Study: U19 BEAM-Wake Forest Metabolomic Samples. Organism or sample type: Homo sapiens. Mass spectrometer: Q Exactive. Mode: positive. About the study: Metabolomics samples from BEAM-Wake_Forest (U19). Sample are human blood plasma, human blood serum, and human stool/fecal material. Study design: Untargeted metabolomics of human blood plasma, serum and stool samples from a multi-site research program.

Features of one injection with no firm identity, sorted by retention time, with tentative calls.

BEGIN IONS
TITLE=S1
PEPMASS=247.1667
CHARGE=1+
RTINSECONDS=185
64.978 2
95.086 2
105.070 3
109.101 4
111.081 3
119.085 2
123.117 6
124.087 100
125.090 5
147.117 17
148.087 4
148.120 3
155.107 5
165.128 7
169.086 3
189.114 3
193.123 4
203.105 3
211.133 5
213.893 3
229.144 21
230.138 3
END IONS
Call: Ion formula probably C12H19N6+. Estimated probability 0.52.
Peak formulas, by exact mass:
124.087 = C6H10N3+ loss of C6H9N3

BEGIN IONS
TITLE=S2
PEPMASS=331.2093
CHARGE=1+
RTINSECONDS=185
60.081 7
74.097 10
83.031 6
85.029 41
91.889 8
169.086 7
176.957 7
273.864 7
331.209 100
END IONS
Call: [M+Na]+ of C15H32O6; best candidate, uncertain: 1,2,3-Tris((1-ethoxy)ethoxy)propane, CCOC(C)OCC(COC(C)OCC)OC(C)OCC. Estimated probability 0.59.
Candidates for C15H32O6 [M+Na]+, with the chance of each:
1,2,3-Tris((1-ethoxy)ethoxy)propane, CCOC(C)OCC(COC(C)OCC)OC(C)OCC: 0.59
other: 0.41
Peak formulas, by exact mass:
85.029 = C4H5O2+
169.086 = C9H13O3+ loss of C6H19NaO3
331.209 = C15H32NaO6+ precursor

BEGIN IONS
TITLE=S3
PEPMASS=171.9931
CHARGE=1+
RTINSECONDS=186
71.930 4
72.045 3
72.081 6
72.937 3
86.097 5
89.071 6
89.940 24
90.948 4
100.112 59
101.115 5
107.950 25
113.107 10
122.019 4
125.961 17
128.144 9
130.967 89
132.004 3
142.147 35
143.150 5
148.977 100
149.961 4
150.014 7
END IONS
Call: Likely inorganic or metal-containing ion. Estimated probability 0.80.
